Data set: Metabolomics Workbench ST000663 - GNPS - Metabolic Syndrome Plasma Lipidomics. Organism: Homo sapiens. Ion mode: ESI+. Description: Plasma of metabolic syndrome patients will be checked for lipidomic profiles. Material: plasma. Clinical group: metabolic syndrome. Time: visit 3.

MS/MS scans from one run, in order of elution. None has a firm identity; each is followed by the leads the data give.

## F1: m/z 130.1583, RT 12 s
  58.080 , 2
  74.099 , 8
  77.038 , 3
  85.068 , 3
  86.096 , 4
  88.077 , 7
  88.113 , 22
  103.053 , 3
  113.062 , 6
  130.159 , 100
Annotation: The ion is C8H20N+.

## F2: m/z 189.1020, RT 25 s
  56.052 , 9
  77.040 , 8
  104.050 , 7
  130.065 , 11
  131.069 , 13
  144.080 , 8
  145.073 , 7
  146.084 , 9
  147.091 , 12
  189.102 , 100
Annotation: C11H12N2O, seen as [M+H]+; assigned to Antipyrine, Cc1cc(=O)n(-c2ccccc2)n1C.
Candidates for C11H12N2O [M+H]+, with the chance of each: Antipyrine, Cc1cc(=O)n(-c2ccccc2)n1C, p=0.91; something else, p=0.09
Peaks: m/z 104.050 C7H6N+ loss of C4H7NO; m/z 130.065 C9H8N+ loss of C2H5NO; m/z 144.080 C10H10N+ loss of CH3NO; m/z 146.084 C9H10N2+•; m/z 147.091 C9H11N2+ loss of C2H2O; m/z 189.102 C11H13N2O+ (precursor)

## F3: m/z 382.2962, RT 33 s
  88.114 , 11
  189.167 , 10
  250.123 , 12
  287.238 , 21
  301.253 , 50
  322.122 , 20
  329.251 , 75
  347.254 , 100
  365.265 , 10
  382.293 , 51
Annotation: Tentative composition C22H40NO4+.
